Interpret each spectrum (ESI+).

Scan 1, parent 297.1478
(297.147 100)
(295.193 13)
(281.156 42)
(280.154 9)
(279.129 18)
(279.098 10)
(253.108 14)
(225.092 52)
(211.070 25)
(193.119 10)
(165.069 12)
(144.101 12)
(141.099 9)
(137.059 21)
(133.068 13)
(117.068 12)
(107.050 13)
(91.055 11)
Ion formula probably C19H21O3+. Elutes at 3.6 min.

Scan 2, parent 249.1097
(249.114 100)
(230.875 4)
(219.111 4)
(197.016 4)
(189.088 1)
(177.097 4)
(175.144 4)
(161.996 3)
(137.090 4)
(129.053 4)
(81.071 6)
Precursor loses C2H4O2 to 189.088. By mass alone: 81.071 C6H9+. Elutes at 3.7 min.

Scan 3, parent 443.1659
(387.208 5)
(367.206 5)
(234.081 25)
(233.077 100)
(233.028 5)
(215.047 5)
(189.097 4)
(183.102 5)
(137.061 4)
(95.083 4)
Ion formula probably C22H28NaO8+. Elutes at 3.9 min.
Peak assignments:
233.077 C11H14NaO4+
183.102 C10H15O3+
137.061 C8H9O2+

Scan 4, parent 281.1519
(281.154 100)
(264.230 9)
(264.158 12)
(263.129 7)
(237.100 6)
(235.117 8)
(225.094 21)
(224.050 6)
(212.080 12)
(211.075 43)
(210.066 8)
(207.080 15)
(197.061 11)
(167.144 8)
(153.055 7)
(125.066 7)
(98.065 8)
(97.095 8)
Ion formula probably C19H21O2+. Elutes at 3.6 min.

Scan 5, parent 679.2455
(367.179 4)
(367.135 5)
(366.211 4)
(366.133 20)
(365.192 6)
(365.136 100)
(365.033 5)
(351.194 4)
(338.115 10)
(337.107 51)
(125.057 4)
Ion formula probably C35H35N8O5S+. This scan alone may not settle the call. Elutes at 3.5 min.
Ranked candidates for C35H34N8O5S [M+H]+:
[C-]#[N+]C(=Cc1cc2c(s1)-c1ccc(N(C)CCOC(=O)NCc3ccc(COc4nc(N)nc5nc[nH]c45)cc3)cc1C2(C)C)C(=O)OC: 0.18
COC(=O)C(C#N)=Cc1cc2c(s1)-c1ccc(N(C)CCOC(=O)NCc3ccc(COc4nc(N)nc5nc[nH]c45)cc3)cc1C2(C)C: 0.10
something else: 0.72

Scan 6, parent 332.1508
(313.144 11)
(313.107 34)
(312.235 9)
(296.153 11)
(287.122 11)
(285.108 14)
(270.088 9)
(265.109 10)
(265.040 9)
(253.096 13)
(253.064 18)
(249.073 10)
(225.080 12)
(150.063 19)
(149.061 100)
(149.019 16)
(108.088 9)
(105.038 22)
The ion is C18H22NO5+. This scan alone may not settle the call. Elutes at 3.5 min.

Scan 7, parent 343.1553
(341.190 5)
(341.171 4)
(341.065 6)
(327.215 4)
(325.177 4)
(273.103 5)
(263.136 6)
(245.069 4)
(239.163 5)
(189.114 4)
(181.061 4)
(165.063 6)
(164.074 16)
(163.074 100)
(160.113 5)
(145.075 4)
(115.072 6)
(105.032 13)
[M+H]+ of C20H22O5; best candidate, uncertain: Di(propylene glycol) dibenzoate, CC(COCC(C)OC(=O)c1ccccc1)OC(=O)c1ccccc1. Elutes at 3.9 min.
Peak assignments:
189.114 C9H17O4+
163.074 C10H11O2+
105.032 C7H5O+
Ranked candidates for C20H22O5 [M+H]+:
Di(propylene glycol) dibenzoate, CC(COCC(C)OC(=O)c1ccccc1)OC(=O)c1ccccc1: 0.60
2-(2-benzoyloxypropoxy)propyl benzoate, CC(COC(=O)c1ccccc1)OCC(C)OC(=O)c1ccccc1: 0.04
something else: 0.36

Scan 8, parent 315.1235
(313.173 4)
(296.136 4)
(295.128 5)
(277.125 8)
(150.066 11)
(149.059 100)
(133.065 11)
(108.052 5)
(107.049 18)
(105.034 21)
Tentatively Diethylene glycol dibenzoate, O=C(OCCOCCOC(=O)c1ccccc1)c1ccccc1 or a related isomer (C18H18O5, [M+H]+). This scan alone may not settle the call. Elutes at 3.7 min.
Peak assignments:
149.059 C9H9O2+
133.065 C9H9O+
107.049 C7H7O+
105.034 C7H5O+
Ranked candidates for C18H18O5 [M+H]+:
Diethylene glycol dibenzoate, O=C(OCCOCCOC(=O)c1ccccc1)c1ccccc1: 0.31
something else: 0.69

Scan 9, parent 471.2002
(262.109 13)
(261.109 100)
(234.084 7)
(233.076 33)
Likely formula C24H32O8 ([M+Na]+, ion C24H32NaO8+). Elutes at 4.0 min.
Peak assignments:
261.109 C13H18NaO4+
233.076 C11H14NaO4+

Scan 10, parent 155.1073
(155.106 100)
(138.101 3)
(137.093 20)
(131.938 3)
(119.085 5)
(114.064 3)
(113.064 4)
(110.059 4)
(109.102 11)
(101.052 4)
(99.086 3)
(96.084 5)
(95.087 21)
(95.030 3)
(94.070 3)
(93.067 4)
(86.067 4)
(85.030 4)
Likely formula C9H14O2 ([M+H]+, ion C9H15O2+). Elutes at 3.7 min.

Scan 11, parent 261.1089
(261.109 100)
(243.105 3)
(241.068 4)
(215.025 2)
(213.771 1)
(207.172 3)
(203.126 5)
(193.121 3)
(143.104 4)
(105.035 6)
Ion formula probably C13H18NaO4+. This ion alone may not settle the call. Elutes at 3.7 min.

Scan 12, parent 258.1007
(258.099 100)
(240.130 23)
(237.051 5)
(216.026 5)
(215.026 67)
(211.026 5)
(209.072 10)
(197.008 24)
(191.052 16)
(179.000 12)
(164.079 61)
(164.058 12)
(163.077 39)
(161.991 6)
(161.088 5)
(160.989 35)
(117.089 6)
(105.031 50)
Reads as calcium adduct ion (CaC10H20NO4+). Elutes at 4.0 min.

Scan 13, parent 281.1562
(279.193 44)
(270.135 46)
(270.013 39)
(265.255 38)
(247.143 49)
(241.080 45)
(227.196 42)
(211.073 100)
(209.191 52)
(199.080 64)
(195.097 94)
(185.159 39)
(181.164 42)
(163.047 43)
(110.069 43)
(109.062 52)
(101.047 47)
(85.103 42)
Ion formula probably C19H21O2+. This scan alone may not settle the call. Much of the strong signal is not assigned to this ion. Elutes at 3.8 min.

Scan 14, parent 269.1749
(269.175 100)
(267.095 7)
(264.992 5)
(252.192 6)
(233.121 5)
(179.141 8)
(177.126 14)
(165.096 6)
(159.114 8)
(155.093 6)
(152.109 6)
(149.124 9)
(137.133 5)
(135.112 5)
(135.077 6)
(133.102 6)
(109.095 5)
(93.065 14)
Ion formula probably C15H25O4+. Elutes at 4.0 min.

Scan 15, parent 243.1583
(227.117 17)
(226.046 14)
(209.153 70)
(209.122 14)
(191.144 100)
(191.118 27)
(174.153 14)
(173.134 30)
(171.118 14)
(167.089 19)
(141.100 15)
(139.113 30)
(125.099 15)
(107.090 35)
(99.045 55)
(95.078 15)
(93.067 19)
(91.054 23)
Ion formula probably C13H23O4+. This scan alone may not settle the call. Elutes at 3.7 min.

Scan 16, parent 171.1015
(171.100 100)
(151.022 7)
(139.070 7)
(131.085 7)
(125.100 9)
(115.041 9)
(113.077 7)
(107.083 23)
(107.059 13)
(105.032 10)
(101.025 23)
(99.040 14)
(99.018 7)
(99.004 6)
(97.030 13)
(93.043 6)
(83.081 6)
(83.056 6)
The ion is C9H15O3+. This scan alone may not settle the call. Elutes at 4.1 min.

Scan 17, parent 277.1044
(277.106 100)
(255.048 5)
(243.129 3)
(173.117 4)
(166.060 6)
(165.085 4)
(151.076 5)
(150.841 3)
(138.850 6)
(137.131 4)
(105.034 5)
Ion formula probably C13H18NaO5+. This ion alone may not settle the call. Elutes at 3.5 min.

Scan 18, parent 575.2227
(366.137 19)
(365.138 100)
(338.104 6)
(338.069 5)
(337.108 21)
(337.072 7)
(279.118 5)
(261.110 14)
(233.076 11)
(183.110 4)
Likely formula C31H36O9 ([M+Na]+, ion C31H36NaO9+). This scan alone may not settle the call. Elutes at 3.6 min.
Peak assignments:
233.076 C11H14NaO4+

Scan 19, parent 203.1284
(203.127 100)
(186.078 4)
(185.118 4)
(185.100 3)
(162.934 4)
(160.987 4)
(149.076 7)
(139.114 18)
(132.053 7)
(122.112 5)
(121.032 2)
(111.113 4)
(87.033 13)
The ion is C10H19O4+. This scan alone may not settle the call. Elutes at 3.5 min.

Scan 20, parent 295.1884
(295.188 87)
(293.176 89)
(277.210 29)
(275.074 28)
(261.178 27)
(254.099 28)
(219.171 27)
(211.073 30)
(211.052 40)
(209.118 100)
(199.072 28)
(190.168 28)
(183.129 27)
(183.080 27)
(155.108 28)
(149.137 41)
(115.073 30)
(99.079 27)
Ion formula probably C17H27O4+. This scan alone may not settle the call. Much of the strong signal is not assigned to this ion. Elutes at 3.8 min.

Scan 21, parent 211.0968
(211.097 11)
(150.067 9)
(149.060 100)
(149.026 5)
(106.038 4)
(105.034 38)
Likely 2-(2-Hydroxyethoxy)ethyl benzoate, O=C(OCCOCCO)c1ccccc1 (C11H14O4, [M+H]+). Likely class: Benzene and substituted derivatives. This scan alone may not settle the call. Elutes at 3.6 min.
Peak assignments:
211.097 precursor
149.060 C9H9O2+ (*CCOC(=O)c1ccccc1)
105.034 C7H5O+ benzoyl
Ranked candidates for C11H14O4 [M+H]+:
2-(2-Hydroxyethoxy)ethyl benzoate, O=C(OCCOCCO)c1ccccc1: 0.74
something else: 0.26

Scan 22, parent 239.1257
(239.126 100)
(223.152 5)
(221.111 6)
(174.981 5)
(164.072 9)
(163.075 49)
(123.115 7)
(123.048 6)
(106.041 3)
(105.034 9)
Likely formula C13H18O4 ([M+H]+, ion C13H19O4+). Likely class: Benzene and substituted derivatives. This scan alone may not settle the call. Elutes at 3.9 min.
Peak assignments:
239.126 precursor
163.075 C10H11O2+ (loss of C3H8O2)
105.034 C7H5O+
Ranked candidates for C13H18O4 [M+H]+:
1-(2-hydroxypropoxy)propan-2-yl benzoate, CC(O)COCC(C)OC(=O)c1ccccc1: 0.30
3-(3-hydroxypropoxy)propyl benzoate, O=C(OCCCOCCCO)c1ccccc1: 0.11
2-(2-hydroxypropoxy)propyl benzoate, CC(O)COC(C)COC(=O)c1ccccc1: 0.05
1-(1-hydroxypropan-2-yloxy)propan-2-yl benzoate, CC(CO)OCC(C)OC(=O)c1ccccc1: 0.05
2-(1-hydroxypropan-2-yloxy)propyl benzoate, CC(CO)OC(C)COC(=O)c1ccccc1: 0.03
something else: 0.46

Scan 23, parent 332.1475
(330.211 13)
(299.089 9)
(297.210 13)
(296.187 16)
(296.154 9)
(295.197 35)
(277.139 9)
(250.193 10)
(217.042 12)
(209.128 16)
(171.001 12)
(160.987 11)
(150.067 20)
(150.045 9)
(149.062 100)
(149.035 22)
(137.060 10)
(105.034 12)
Ion formula probably C18H22NO5+. This scan alone may not settle the call. Much of the strong signal is not assigned to this ion. Elutes at 3.8 min.

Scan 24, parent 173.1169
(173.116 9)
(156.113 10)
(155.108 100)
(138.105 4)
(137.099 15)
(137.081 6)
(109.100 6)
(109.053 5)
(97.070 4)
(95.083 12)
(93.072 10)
Likely formula C9H16O3 ([M+H]+, ion C9H17O3+). This scan alone may not settle the call. Elutes at 3.7 min.
Peak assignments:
173.116 precursor
155.108 C9H15O2+ (loss of H2O)
109.100 C8H13+ (loss of CH2O2 + H2O)
93.072 C7H9+ (loss of C2H8O3)
Ranked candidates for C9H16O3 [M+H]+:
Hexacyclonate, O=C(O)CC1(CO)CCCCC1: 0.22
6-(2-hydroxybutyl)oxan-2-one, CCC(O)CC1CCCC(=O)O1: 0.08
FA 9:1+1O, O=CCCCCCCCC(=O)O: 0.07
8-oxo-nonanoic acid, CC(=O)CCCCCCC(=O)O: 0.06
something else: 0.57

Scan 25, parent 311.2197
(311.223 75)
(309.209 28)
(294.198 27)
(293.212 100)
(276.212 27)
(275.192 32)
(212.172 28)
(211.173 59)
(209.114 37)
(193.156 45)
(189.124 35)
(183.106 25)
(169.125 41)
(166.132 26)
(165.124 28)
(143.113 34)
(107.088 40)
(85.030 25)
Ion formula probably C18H31O4+. This scan alone may not settle the call. Much of the strong signal is not assigned to this ion. Elutes at 3.8 min.

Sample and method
Organism: Homo sapiens
Instrument: maXis
Clinical group: deceased
Extract: 80% methanol
Method: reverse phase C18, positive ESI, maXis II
Material: skin swab
Treatment: decomposition of donor body outdoors
Study: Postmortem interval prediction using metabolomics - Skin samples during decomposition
